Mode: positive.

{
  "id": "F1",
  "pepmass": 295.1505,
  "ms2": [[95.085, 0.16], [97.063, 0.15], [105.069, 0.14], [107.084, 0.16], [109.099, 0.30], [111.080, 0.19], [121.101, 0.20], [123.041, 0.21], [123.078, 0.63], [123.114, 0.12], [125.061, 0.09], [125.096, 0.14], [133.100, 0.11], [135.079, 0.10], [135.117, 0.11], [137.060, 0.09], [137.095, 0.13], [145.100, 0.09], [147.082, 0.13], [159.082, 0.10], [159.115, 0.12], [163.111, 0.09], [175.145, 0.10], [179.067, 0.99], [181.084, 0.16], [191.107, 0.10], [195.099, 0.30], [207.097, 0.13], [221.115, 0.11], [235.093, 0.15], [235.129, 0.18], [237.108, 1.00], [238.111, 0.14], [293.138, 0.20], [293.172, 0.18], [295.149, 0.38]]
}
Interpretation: Ion formula probably C16H23O5+. This spectrum alone may not be enough to confirm it. Some main peaks are unassigned, so the spectrum may be mixed. RT = 9.6 min

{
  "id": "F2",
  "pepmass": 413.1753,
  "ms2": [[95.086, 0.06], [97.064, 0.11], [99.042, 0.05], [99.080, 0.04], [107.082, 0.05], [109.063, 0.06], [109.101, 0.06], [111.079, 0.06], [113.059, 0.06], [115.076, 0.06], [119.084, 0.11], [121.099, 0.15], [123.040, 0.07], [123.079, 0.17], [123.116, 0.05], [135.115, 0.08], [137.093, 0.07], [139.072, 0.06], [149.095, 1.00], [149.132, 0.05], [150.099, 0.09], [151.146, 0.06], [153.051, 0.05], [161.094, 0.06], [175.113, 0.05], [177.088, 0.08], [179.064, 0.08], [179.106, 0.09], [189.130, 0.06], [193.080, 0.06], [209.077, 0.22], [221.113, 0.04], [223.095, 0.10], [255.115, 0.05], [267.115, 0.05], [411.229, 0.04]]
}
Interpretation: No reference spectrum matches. Ranked ion formulas (unconfirmed): C15H29N2O11+ (91% of fragment height). Fragments with one fitting formula: 109.101 C8H13+, 95.086 C7H11+. RT = 8.1 min

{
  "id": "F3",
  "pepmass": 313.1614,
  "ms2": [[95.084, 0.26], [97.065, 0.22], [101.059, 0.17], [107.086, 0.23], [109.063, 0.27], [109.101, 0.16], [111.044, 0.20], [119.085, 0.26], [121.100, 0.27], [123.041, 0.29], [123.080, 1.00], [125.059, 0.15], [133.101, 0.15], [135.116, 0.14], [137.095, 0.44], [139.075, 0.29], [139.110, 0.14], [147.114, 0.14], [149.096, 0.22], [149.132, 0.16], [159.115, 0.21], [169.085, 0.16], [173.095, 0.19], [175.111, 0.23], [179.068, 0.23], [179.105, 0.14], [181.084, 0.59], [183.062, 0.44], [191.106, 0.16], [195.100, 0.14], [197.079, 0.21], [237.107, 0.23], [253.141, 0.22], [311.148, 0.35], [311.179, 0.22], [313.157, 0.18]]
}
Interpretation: Ion formula probably C16H25O6+. This spectrum alone may not be enough to confirm it. Confidence 0.59. RT = 9.7 min.
Peaks: m/z 253.141 C14H21O4+ (C2H4O2 lost); m/z 197.079 C10H13O4+ (C6H12O2 lost); m/z 195.100 C11H15O3+ (C5H10O3 lost); m/z 191.106 C12H15O2+ (C4H10O4 lost); m/z 181.084 C10H13O3+ (C6H12O3 lost); m/z 179.105 C11H15O2+ (C5H10O4 lost); m/z 175.111 C12H15O+ (C4H10O5 lost); m/z 169.085 C9H13O3+ (C7H12O3 lost); m/z 149.132 C11H17+ (C5H8O6 lost); m/z 149.096 C10H13O+ (C6H12O5 lost); m/z 139.110 C9H15O+ (C7H10O5 lost); m/z 139.075 C8H11O2+ (C8H14O4 lost); m/z 137.095 C9H13O+ (C7H12O5 lost); m/z 135.116 C10H15+ (C6H10O6 lost); m/z 133.101 C10H13+ (C6H12O6 lost); m/z 125.059 C7H9O2+ (C9H16O4 lost); m/z 121.100 C9H13+ (C7H12O6 lost); m/z 119.085 C9H11+ (C7H14O6 lost); m/z 111.044 C6H7O2+; m/z 109.101 C8H13+; m/z 107.086 C8H11+; m/z 101.059 C5H9O2+; m/z 97.065 C6H9O+; m/z 95.084 C7H11+

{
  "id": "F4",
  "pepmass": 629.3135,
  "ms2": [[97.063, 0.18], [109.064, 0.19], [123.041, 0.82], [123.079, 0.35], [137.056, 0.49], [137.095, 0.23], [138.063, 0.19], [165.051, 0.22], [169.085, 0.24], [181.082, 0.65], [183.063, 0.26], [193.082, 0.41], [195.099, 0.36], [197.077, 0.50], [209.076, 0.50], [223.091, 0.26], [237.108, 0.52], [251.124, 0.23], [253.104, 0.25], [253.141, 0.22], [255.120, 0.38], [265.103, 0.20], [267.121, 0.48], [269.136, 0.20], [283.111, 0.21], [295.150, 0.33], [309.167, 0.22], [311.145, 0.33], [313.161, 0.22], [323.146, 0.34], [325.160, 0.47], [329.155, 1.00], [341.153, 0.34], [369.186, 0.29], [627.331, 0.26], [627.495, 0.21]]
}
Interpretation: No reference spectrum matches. Ranked ion formulas (unconfirmed): C29H50NaO13+ (96% of fragment height). RT = 9.7 min

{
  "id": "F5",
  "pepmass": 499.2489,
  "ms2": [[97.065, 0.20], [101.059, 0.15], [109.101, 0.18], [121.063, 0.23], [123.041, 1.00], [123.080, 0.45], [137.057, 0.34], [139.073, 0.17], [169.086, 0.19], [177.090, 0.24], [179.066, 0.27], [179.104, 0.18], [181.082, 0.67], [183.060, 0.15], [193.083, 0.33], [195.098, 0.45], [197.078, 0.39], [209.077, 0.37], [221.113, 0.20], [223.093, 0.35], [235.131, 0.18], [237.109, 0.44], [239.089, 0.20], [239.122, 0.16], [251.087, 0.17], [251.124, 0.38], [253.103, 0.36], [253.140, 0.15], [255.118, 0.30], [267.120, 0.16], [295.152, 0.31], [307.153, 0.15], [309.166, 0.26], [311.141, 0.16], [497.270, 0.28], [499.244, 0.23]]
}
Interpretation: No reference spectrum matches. No confident formula. Fragments with one fitting formula: 109.101 C8H13+. RT = 9.2 min

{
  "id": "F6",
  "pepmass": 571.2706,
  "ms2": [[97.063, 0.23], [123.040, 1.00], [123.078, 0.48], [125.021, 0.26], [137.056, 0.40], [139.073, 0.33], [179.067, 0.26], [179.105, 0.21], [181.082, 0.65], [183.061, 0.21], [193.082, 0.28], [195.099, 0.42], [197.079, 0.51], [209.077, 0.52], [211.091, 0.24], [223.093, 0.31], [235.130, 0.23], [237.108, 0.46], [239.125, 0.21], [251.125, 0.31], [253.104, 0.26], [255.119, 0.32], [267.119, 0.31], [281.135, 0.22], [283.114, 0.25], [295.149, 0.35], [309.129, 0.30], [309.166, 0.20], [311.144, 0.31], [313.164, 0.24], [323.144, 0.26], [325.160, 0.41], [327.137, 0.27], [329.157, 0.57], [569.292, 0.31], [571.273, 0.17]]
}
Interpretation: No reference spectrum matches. Ranked ion formulas (unconfirmed): C26H44NaO12+ (96% of fragment height). RT = 8.4 min

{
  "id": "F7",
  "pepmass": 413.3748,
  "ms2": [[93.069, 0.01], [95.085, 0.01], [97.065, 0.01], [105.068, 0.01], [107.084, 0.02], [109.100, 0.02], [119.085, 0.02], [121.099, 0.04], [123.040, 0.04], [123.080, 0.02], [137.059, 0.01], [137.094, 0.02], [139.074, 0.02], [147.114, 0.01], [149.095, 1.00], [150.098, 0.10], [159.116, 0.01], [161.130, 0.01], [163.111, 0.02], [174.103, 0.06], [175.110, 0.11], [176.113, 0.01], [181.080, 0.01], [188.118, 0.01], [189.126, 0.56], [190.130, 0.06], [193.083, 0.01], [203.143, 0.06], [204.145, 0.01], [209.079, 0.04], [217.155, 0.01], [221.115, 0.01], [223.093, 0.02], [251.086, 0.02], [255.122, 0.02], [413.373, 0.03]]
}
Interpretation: Tentatively alpha-Tocopherol, Cc1c(C)c2c(c(C)c1O)CCC(C)(CCCC(C)CCCC(C)CCCC(C)C)O2 or a related isomer (C29H50O2, [M+H-H2O]+). This scan alone may not settle the call. Confidence 0.56. RT = 7.7 min.
Peaks: m/z 413.373 precursor; m/z 203.143 C14H19O+; m/z 189.126 C13H17O+; m/z 175.110 C12H15O+; m/z 149.095 C10H13O+; m/z 121.099 C9H13+
Ranked candidates: alpha-Tocopherol, Cc1c(C)c2c(c(C)c1O)CCC(C)(CCCC(C)CCCC(C)CCCC(C)C)O2 as [M+H-H2O]+: 0.56; 2,5,7,8-tetramethyl-2-(4,8,12-trimethyltridecyl)chromene, Cc1cc(C)c2c(c1C)OC(C)(CCCC(C)CCCC(C)CCCC(C)C)C=C2 as [M+H]+ (in silico): 0.04; 2-hexadecyl-2,5,7,8-tetramethyl-3,4-dihydrochromen-6-ol, CCCCCCCCCCCCCCCCC1(C)CCc2c(C)c(O)c(C)c(C)c2O1 as [M+H-H2O]+: 0.03; Cc1cc(C)c2c(c1C)OC(C)(CCCC(C)CCCC(C)CCCC(C)C)C(O)C2 as [M+H-H2O]+: 0.03; Cc1c(C)c2c(c(C)c1O)CC(C)(CCCC(C)CCCC(C)CCCC(C)C)OC2 as [M+H-H2O]+: 0.03; not listed: 0.31

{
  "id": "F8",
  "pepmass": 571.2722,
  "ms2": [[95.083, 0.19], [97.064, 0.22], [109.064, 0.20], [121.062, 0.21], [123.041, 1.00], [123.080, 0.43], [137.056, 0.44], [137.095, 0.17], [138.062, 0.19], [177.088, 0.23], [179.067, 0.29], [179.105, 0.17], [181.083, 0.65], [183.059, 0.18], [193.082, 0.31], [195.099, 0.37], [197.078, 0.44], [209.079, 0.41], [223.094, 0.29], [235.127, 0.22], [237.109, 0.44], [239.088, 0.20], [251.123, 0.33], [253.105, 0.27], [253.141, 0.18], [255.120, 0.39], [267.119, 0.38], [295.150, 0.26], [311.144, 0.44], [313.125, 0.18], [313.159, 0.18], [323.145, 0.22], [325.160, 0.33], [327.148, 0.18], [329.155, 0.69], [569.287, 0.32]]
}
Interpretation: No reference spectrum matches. Ranked ion formulas (unconfirmed): C26H44NaO12+ (96% of fragment height). RT = 9.8 min

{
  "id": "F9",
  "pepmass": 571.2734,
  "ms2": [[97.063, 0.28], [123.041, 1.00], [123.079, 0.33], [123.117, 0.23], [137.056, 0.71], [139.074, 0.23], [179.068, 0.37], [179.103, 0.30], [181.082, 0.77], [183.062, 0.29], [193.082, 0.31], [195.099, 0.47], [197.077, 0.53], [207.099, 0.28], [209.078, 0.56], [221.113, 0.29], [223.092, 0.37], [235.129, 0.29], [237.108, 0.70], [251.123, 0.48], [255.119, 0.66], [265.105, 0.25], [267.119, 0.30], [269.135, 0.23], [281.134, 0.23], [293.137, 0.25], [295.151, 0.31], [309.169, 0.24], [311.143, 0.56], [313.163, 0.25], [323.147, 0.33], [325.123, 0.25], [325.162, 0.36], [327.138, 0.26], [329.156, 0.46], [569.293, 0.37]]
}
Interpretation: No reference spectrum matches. Ranked ion formulas (unconfirmed): C26H44NaO12+ (96% of fragment height). Fragments with one fitting formula: 123.117 C9H15+. RT = 9.1 min

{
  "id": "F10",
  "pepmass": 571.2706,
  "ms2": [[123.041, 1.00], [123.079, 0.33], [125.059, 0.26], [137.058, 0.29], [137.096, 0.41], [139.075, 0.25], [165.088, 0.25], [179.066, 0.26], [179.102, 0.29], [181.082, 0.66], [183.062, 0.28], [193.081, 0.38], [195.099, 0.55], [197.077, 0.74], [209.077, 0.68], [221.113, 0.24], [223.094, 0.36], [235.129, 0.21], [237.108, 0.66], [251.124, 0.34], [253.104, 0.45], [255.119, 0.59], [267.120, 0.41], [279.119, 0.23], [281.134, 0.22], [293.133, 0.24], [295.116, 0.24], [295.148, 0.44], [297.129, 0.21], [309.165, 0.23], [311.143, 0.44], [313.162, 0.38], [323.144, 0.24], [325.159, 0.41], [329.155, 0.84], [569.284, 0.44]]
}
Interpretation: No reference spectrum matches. Ranked ion formulas (unconfirmed): C26H44NaO12+ (95% of fragment height). RT = 9.0 min

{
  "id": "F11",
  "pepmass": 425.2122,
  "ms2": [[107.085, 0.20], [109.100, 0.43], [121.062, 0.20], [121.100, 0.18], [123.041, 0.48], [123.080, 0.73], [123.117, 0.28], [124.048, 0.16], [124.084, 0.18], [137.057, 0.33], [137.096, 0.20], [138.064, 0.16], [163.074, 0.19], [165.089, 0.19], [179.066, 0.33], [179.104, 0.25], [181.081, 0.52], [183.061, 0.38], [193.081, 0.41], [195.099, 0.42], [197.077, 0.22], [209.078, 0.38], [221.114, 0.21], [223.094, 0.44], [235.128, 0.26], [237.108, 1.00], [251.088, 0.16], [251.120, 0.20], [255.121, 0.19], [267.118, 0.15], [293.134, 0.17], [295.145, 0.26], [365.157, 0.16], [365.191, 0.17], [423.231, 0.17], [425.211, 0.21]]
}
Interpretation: Likely formula C20H34O8 ([M+Na]+, ion C20H34NaO8+). This scan alone may not settle the call. Confidence 0.84. RT = 9.5 min.
Peaks: m/z 425.211 precursor; m/z 365.191 C18H30NaO6+ (C2H4O2 lost); m/z 365.157 C17H26NaO7+ (C3H8O lost); m/z 293.134 C14H22NaO5+ (C6H12O3 lost); m/z 267.118 C12H20NaO5+ (C8H14O3 lost); m/z 251.088 C11H16NaO5+ (C9H18O3 lost); m/z 237.108 C11H18NaO4+ (C9H16O4 lost); m/z 235.128 C12H20NaO3+ (C8H14O5 lost); m/z 221.114 C11H18NaO3+; m/z 209.078 C9H14NaO4+; m/z 197.077 C8H14NaO4+; m/z 193.081 C9H14NaO3+; m/z 183.061 C7H12NaO4+; m/z 179.104 C9H16NaO2+; m/z 179.066 C8H12NaO3+; m/z 137.096 C9H13O+; m/z 123.117 C9H15+; m/z 123.041 C5H8NaO2+; m/z 121.100 C9H13+; m/z 121.062 C6H10NaO+; m/z 107.085 C8H11+

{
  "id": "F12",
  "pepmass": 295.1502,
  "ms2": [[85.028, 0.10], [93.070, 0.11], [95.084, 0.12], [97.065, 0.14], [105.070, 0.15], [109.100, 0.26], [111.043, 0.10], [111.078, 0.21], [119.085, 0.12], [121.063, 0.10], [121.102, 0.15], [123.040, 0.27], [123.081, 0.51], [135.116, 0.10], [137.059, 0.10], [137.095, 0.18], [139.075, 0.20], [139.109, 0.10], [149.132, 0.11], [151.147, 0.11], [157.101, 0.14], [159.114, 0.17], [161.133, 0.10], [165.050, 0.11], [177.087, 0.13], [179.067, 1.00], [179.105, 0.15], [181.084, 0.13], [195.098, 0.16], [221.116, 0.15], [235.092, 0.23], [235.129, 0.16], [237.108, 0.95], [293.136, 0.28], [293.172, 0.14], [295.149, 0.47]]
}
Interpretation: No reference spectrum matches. No confident formula. Mass differences fit C2H4O2 to 235.129. Fragments with one fitting formula: 121.102 C9H13+, 93.070 C7H9+. RT = 9.1 min

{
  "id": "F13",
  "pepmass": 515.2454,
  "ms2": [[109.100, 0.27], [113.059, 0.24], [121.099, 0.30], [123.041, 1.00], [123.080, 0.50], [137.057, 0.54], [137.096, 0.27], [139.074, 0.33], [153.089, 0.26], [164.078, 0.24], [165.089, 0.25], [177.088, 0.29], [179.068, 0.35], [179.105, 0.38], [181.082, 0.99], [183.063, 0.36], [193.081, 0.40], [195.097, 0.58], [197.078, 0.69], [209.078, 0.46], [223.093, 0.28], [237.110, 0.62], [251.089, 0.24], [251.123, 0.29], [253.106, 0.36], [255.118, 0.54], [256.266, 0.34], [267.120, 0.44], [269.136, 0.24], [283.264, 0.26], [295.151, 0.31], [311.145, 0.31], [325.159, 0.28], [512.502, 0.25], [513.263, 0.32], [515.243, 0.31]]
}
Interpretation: Ion formula probably C21H35N6O9+. This spectrum alone may not be enough to confirm it. Confidence 0.71. RT = 9.7 min.
Peaks: m/z 515.243 precursor; m/z 137.096 C9H13O+; m/z 121.099 C9H13+; m/z 113.059 C6H9O2+; m/z 109.100 C8H13+

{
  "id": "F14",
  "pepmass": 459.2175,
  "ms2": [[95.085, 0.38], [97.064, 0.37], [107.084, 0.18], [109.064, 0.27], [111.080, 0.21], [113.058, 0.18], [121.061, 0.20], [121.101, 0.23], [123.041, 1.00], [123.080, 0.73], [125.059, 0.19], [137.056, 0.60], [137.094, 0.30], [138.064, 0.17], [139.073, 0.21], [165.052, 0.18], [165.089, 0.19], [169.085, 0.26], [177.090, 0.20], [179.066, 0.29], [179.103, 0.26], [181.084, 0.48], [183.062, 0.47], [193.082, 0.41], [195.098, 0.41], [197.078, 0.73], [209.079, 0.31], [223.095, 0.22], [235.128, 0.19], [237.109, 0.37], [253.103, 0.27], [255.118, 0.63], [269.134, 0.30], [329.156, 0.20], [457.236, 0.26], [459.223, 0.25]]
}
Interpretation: Ion formula probably C20H36NaO10+. Another ion of the same compound would help confirm this. Confidence 0.60. RT = 9.5 min.
Peaks: m/z 459.223 precursor; m/z 269.134 C12H22NaO5+ (C8H14O5 lost); m/z 255.118 C11H20NaO5+; m/z 253.103 C11H18NaO5+; m/z 235.128 C12H20NaO3+; m/z 197.078 C8H14NaO4+; m/z 195.098 C9H16NaO3+; m/z 193.082 C9H14NaO3+; m/z 183.062 C7H12NaO4+; m/z 179.103 C9H16NaO2+; m/z 179.066 C8H12NaO3+; m/z 169.085 C9H13O3+; m/z 165.052 C7H10NaO3+; m/z 139.073 C6H12NaO2+; m/z 125.059 C7H9O2+; m/z 123.041 C5H8NaO2+; m/z 121.101 C9H13+; m/z 121.061 C6H10NaO+; m/z 111.080 C7H11O+; m/z 109.064 C7H9O+; m/z 97.064 C6H9O+; m/z 95.085 C7H11+

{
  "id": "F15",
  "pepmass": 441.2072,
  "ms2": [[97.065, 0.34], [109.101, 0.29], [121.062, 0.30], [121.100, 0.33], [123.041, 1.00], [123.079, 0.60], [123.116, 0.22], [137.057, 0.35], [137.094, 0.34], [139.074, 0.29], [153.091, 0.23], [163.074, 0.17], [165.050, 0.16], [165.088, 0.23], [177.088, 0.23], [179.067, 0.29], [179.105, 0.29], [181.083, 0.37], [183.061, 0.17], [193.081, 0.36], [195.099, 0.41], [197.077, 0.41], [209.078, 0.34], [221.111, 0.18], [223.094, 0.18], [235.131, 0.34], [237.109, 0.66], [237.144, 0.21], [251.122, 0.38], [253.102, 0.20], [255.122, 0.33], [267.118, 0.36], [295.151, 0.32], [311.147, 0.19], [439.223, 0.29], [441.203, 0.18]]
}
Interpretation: Likely formula C20H34O9 ([M+Na]+, ion C20H34NaO9+). This scan alone may not settle the call. Confidence 0.76. RT = 9.5 min.
Peaks: m/z 441.203 precursor; m/z 295.151 C14H24NaO5+ (C6H10O4 lost); m/z 267.118 C12H20NaO5+ (C8H14O4 lost); m/z 253.102 C11H18NaO5+ (C9H16O4 lost); m/z 251.122 C12H20NaO4+ (C8H14O5 lost); m/z 237.144 C12H22NaO3+; m/z 237.109 C11H18NaO4+; m/z 209.078 C9H14NaO4+; m/z 197.077 C8H14NaO4+; m/z 193.081 C9H14NaO3+; m/z 183.061 C7H12NaO4+; m/z 181.083 C8H14NaO3+; m/z 179.067 C8H12NaO3+; m/z 177.088 C9H14NaO2+; m/z 165.088 C8H14NaO2+; m/z 165.050 C7H10NaO3+; m/z 153.091 C9H13O2+; m/z 123.116 C9H15+; m/z 123.041 C5H8NaO2+; m/z 121.062 C6H10NaO+; m/z 109.101 C8H13+; m/z 97.065 C6H9O+

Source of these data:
Species: Homo sapiens
Instrument: maXis
This injection: method: C18 RP-UHPLC, positive ESI, Bruker maXis Impact HD; material: feces (swab extract); extract: 90% ethanol, resuspended in 50% methanol
Study: feeding study
